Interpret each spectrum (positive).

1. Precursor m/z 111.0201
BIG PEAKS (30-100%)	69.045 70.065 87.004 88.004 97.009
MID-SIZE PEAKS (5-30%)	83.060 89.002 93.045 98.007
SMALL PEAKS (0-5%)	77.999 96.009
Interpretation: Formula: undetermined. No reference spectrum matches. tR 566 s.

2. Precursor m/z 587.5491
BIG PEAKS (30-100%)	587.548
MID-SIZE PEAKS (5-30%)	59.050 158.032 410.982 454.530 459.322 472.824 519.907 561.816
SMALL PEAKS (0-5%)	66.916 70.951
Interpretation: Likely inorganic or metal-containing ion. tR 567 s.

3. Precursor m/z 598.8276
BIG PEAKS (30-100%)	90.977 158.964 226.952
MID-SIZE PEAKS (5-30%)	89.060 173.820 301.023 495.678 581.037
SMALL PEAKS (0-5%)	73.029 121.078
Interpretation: Likely inorganic or metal-containing ion. tR 569 s.

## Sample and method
Species: Mus musculus
Acquired on: Q Exactive
Preparation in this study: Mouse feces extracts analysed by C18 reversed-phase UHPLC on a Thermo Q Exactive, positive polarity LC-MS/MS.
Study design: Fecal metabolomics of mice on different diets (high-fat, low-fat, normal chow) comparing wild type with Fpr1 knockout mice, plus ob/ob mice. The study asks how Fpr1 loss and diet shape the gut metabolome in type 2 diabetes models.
Material: feces
Medium: high-fat diet
Genotype: wild type
Dataset: SEED - Fpr1
Keywords: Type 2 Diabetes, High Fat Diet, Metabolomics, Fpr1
